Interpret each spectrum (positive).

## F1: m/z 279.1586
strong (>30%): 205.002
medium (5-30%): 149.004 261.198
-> Composition C16H23O4+; not identified further. This scan alone may not settle the call. Some main peaks are unassigned, so the spectrum may be mixed. Retention 1544 s.

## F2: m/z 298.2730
strong (>30%): 240.231 [C15H30NO+ loss of C3H6O] 298.273 [precursor]
medium (5-30%): 266.247 [C17H32NO+ loss of CH4O]
weak (<5%): 224.237 [C15H30N+ loss of C3H6O2]
-> Likely formula C18H35NO2 ([M+H]+, ion C18H36NO2+). Estimated probability 0.71. Retention 1544 s.

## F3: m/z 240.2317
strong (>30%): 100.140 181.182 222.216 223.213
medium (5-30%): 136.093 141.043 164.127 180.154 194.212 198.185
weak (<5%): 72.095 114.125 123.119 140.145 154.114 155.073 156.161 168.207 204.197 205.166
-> Ion formula probably C15H30NO+. Some main peaks are unassigned, so the spectrum may be mixed. Retention 1552 s.

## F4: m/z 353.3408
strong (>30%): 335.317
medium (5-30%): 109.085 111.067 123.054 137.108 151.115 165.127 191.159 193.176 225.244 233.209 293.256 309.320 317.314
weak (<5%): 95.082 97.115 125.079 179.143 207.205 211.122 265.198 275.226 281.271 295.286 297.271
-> Composition C23H45O2+; not identified further. This scan alone may not settle the call. Some main peaks are unassigned, so the spectrum may be mixed. Retention 1554 s.

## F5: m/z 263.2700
strong (>30%): 132.138 [C7H18NO+]
medium (5-30%): 263.271 [precursor]
weak (<5%): 123.116 245.226
-> Ion formula probably C14H35N2O2+. Estimated probability 0.74. Retention 1555 s.

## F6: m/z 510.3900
strong (>30%): 104.107 [C5H14NO+] 510.390 [precursor]
medium (5-30%): 184.073 [C5H15NO4P+] 311.294 [C20H39O2+]
weak (<5%): 133.086
-> A weak lead: LPC O-18:0, C26H56NO6P, [M+H]+. Estimated probability 0.65. Retention 1561 s.

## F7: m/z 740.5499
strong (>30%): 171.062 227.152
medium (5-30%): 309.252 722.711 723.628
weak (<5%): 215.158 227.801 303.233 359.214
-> Composition C38H78NO12+; not identified further. This scan alone may not settle the call. Estimated probability 0.92. Retention 1563 s.

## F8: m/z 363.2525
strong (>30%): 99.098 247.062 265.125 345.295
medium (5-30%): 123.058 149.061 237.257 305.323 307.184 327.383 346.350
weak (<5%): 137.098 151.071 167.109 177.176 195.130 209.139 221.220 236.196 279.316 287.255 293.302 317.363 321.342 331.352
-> Composition C22H35O4+; not identified further. This scan alone may not settle the call. Some main peaks are unassigned, so the spectrum may be mixed. Retention 1565 s.

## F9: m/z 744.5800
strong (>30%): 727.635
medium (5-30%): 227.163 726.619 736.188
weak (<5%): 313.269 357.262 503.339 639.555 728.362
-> Ion formula probably C38H82NO12+. This scan alone may not settle the call. Some main peaks are unassigned, so the spectrum may be mixed. Retention 1573 s.

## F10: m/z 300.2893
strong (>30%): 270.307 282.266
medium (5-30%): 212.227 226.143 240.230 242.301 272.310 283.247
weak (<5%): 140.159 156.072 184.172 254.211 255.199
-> Ion formula probably C18H38NO2+. Some main peaks are unassigned, so the spectrum may be mixed. Retention 1576 s.

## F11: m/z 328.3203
strong (>30%): 267.268 [C18H35O+ loss of C2H7NO] 286.310 [C18H40NO+ loss of C2H2O] 310.310 [C20H40NO+ loss of H2O] 328.322 [precursor]
medium (5-30%): 97.101 [C7H13+] 109.101 [C8H13+] 111.117 [C8H15+] 254.247 [C16H32NO+ loss of C4H10O] 268.299 [C18H38N+ loss of C2H4O2] 282.315 [C19H40N+ loss of CH2O2] 298.310 [C19H40NO+ loss of CH2O] 300.326 [C19H42NO+ loss of CO]
weak (<5%): 95.085 156.138 170.154 [C10H20NO+] 198.185 212.201 215.130 226.216 [C14H28NO+] 240.232 244.178 254.283 282.279 300.290 [C18H38NO2+ loss of C2H4]
-> Tentatively NAE 18:0, CCCCCCCCCCCCCCCCCC(=O)NCCO or a related isomer (C20H41NO2, [M+H]+). Estimated probability 0.56. Retention 1578 s.
Ranked candidates for C20H41NO2 [M+H]+: NAE 18:0, CCCCCCCCCCCCCCCCCC(=O)NCCO, p=17%; N-(hydroxymethyl)-N-methyloctadecanamide, CCCCCCCCCCCCCCCCCC(=O)N(C)CO, p=7%; none of these, p=76%

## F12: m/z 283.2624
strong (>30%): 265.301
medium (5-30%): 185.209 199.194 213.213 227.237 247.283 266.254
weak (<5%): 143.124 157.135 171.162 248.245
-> Ion formula probably C18H35O2+. Some main peaks are unassigned, so the spectrum may be mixed. Retention 1582 s.

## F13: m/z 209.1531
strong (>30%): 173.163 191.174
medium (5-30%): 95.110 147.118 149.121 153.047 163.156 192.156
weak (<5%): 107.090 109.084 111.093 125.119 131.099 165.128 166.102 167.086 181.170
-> Composition C13H21O2+; not identified further. This scan alone may not settle the call. Some main peaks are unassigned, so the spectrum may be mixed. Retention 1583 s.

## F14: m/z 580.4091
strong (>30%): 440.290 [C26H38N3O3+] 496.352 [C30H46N3O3+ loss of C5H8O]
medium (5-30%): 412.295 [C25H38N3O2+]
-> Ion formula probably C35H54N3O4+. Estimated probability 0.64. Retention 1585 s.

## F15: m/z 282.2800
strong (>30%): 282.278 [precursor]
medium (5-30%): 97.101 [C7H13+] 247.241 [C18H31+ loss of H2O + NH3] 265.252 [C18H33O+ loss of NH3]
weak (<5%): 95.085 [C7H11+] 97.065 [C6H9O+] 100.075 [C5H10NO+] 109.101 [C8H13+] 111.080 [C7H11O+] 111.117 [C8H15+] 114.091 [C6H12NO+] 121.101 [C9H13+] 123.116 [C9H15+] 125.096 [C8H13O+] 125.132 [C9H17+] 128.107 [C7H14NO+] 135.116 [C10H15+] 137.132 [C10H17+] 139.111 [C9H15O+] 142.122 [C8H16NO+] 149.132 [C11H17+] 151.148 [C11H19+] 153.127 [C10H17O+] 156.138 [C9H18NO+] 163.148 165.163 [C12H21+] 167.143 [C11H19O+] 170.154 [C10H20NO+] 177.163 184.169 [C11H22NO+ loss of C7H14] 191.179 198.185 [C12H24NO+ loss of C6H12] 209.189 212.201 [C13H26NO+ loss of C5H10] 226.216 [C14H28NO+ loss of C4H8] 240.231
-> A weak lead: FA 18:1 amide, C18H35NO, [M+H]+. Estimated probability 0.61. Retention 1586 s.

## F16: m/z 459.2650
strong (>30%): 403.202 [C23H32O4P+ loss of C4H8]
medium (5-30%): 309.278 347.140 [C19H24O4P+] 459.265 [precursor]
weak (<5%): 291.078
-> Ion formula probably C27H40O4P+. Estimated probability 0.54. Retention 1595 s.

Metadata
Organism: Homo sapiens
Instrument: LTQ Orbitrap Velos
Method: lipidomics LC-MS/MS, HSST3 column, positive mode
Time: 48 h
Material: primary lung fibroblasts
Treatment: mock infection (control)
Title: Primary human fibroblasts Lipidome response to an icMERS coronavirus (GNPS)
